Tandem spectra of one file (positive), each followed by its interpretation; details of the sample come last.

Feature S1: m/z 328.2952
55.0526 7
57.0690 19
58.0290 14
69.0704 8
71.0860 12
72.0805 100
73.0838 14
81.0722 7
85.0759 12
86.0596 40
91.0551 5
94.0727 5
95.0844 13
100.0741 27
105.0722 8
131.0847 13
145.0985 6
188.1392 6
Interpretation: Low-mass fragments fit 91.0551 C7H7+, 86.0596 C4H8NO+, 85.0759 C4H9N2+, 72.0805 C4H10N+, 71.0860 C5H11+, 69.0704 C5H9+, 58.0290 C2H4NO+, 57.0690 C4H9+. Ranked ion formulas (unconfirmed): C18H38N3O2+ (80% of fragment height). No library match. tR 115 s.

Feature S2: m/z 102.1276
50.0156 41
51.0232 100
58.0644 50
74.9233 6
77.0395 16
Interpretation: Likely formula C6H15N ([M+H]+, ion C6H16N+). tR 115 s.

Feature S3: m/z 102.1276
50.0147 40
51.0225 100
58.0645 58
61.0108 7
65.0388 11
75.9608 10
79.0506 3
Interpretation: Likely formula C6H15N ([M+H]+, ion C6H16N+). tR 116 s.

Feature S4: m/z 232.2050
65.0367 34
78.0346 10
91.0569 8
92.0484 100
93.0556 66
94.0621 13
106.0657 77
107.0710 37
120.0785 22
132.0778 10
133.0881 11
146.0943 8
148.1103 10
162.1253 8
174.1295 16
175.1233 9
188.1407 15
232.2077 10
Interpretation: The ion is C16H26N+. A better scan would help confirm this. Much of the strong signal is not assigned to this ion. tR 116 s.

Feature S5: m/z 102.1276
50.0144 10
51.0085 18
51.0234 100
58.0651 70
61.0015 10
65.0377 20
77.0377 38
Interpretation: Likely formula C6H15N ([M+H]+, ion C6H16N+). tR 116 s.

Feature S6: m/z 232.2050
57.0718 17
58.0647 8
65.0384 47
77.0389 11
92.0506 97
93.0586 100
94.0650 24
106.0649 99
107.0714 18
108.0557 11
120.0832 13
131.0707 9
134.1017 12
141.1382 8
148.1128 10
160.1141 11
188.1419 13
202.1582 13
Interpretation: Likely formula C16H25N ([M+H]+, ion C16H26N+). A better scan would help confirm this. Confidence 0.78. tR 116 s.
Chance of each structure for C16H25N [M+H]+: 4-undec-10-enylpyridine, C=CCCCCCCCCCc1ccncc1 0.15 | Muscopyridine, CC1CCCCCCCCc2cccc(n2)C1 0.07 | other 0.78
Fragment ions: 202.1582 C14H20N+ (C2H6 lost) | 188.1419 C13H18N+ (C3H8 lost) | 148.1128 C10H14N+ (C6H12 lost) | 106.0649 C7H8N+ | 92.0506 C6H6N+ | 77.0389 C6H5+ | 65.0384 C5H5+ | 58.0647 C3H8N+

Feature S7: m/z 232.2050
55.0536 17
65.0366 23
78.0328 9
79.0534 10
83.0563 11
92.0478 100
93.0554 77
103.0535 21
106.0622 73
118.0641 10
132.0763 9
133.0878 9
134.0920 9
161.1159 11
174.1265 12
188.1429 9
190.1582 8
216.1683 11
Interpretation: Likely formula C16H25N ([M+H]+, ion C16H26N+). Much of the strong signal is not assigned to this ion. tR 117 s.

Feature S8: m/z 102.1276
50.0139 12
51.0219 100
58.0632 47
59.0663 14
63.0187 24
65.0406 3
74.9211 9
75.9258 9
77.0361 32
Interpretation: The ion is C6H16N+. A better scan would help confirm this. Much of the strong signal is not assigned to this ion. tR 117 s.

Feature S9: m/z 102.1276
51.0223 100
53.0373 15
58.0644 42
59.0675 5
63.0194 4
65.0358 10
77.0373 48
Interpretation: Likely formula C6H15N ([M+H]+, ion C6H16N+). tR 118 s.

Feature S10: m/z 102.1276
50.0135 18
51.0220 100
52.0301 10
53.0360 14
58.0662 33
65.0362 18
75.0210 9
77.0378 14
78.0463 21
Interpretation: The ion is C6H16N+. A better scan would help confirm this. tR 118 s.

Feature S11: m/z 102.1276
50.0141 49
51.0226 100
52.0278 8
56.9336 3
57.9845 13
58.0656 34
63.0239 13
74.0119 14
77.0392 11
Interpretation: Likely formula C6H15N ([M+H]+, ion C6H16N+). tR 119 s.

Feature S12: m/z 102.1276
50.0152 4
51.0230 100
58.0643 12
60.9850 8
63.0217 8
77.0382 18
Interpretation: Likely formula C6H15N ([M+H]+, ion C6H16N+). tR 119 s.

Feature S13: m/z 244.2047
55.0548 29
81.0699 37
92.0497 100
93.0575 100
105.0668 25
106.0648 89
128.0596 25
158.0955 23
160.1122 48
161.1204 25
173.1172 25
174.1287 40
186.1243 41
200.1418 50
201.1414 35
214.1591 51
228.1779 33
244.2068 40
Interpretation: Best ion formula, uncertain: C17H26N+. Confidence 0.83. tR 120 s.
Fragment ions: 244.2068 C17H26N+ precursor | 214.1591 C15H20N+ (C2H6 lost) | 200.1418 C14H18N+ (C3H8 lost) | 174.1287 C12H16N+ (C5H10 lost) | 160.1122 C11H14N+ (C6H12 lost) | 158.0955 C11H12N+ (C6H14 lost) | 106.0648 C7H8N+ | 92.0497 C6H6N+ | 81.0699 C6H9+ | 55.0548 C4H7+

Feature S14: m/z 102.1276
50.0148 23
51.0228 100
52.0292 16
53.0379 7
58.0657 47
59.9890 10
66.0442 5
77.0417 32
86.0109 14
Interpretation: Likely formula C6H15N ([M+H]+, ion C6H16N+). tR 120 s.

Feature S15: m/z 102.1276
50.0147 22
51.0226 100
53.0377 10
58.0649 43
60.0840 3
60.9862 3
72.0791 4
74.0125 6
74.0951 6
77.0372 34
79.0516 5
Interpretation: Likely formula C6H15N ([M+H]+, ion C6H16N+). tR 121 s.

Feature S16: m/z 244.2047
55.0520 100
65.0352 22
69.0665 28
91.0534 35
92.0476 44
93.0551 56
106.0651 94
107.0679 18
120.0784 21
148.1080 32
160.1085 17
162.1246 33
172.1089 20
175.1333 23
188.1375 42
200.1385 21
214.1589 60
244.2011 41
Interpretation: Best ion formula, uncertain: C17H26N+. A better scan would help confirm this. Much of the strong signal is not assigned to this ion. tR 121 s.

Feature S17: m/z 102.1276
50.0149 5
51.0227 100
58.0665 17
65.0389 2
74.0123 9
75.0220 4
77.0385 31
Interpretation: Likely formula C6H15N ([M+H]+, ion C6H16N+). tR 124 s.

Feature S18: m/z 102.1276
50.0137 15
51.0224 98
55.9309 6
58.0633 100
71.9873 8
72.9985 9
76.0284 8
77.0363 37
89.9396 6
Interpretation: The ion is C6H16N+. A better scan would help confirm this. Much of the strong signal is not assigned to this ion. tR 124 s.

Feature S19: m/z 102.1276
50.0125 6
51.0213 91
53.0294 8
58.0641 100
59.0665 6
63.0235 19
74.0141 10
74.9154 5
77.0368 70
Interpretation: The ion is C6H16N+. A better scan would help confirm this. Much of the strong signal is not assigned to this ion. tR 125 s.

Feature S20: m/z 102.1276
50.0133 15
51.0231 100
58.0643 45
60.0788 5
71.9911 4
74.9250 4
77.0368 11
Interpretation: Likely formula C6H15N ([M+H]+, ion C6H16N+). tR 125 s.

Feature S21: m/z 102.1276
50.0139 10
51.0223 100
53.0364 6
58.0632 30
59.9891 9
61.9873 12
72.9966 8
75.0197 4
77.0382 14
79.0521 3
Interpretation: The ion is C6H16N+. A better scan would help confirm this. tR 126 s.

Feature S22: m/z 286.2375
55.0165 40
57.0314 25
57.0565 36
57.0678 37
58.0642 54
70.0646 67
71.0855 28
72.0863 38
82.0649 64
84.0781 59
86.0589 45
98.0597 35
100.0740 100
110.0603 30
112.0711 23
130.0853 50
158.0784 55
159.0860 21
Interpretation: Likely formula C16H31NO3 ([M+H]+, ion C16H32NO3+). Confidence 0.71. tR 127 s.
Fragment ions: 130.0853 C6H12NO2+ | 110.0603 C6H8NO+ | 98.0597 C5H8NO+ | 86.0589 C4H8NO+ | 82.0649 C5H8N+ | 71.0855 C5H11+ | 70.0646 C4H8N+ | 58.0642 C3H8N+ | 55.0165 C3H3O+

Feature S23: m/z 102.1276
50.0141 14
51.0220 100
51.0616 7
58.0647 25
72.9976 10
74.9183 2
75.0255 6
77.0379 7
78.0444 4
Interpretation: Likely formula C6H15N ([M+H]+, ion C6H16N+). tR 127 s.

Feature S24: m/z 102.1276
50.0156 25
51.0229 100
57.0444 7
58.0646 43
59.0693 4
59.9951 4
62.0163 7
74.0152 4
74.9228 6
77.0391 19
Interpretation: Likely formula C6H15N ([M+H]+, ion C6H16N+). tR 128 s.

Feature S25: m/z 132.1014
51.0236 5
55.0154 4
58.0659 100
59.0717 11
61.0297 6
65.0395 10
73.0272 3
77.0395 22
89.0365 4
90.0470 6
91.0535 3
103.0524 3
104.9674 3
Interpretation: Likely formula C6H13NO2 ([M+H]+, ion C6H14NO2+). Confidence 0.72. tR 129 s.
Chance of each structure: Alanine betaine, CC(C(=O)[O-])[N+](C)(C)C as [M+H]+ 0.32 | (2-methoxy-2-oxoethyl)-trimethylazanium, COC(=O)C[N+](C)(C)C as [M]+ 0.07 | Beta-alanine betaine, C[N+](C)(C)CCC(=O)[O-] as [M+H]+ 0.04 | (3-hydroxy-2-oxopropyl)-trimethylazanium, C[N+](C)(C)CC(=O)CO as [M]+ 0.04 | other 0.53
Fragment ions: 65.0395 C5H5+ (CH9NO2 lost) | 61.0297 C2H5O2+ (C4H9N lost) | 58.0659 C3H8N+ (C3H6O2 lost) | 51.0236 C4H3+ (C2H11NO2 lost)

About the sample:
Organism listed for the study: Marine sponges, algae and tunicates
Study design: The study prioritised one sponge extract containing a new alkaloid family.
This injection: extract: n-BuOH partition of EtOH extract; material: marine sponge n-BuOH extract; method: UPLC-QTOF MS/MS, Agilent 6545
Study: Marine Specimens Lab
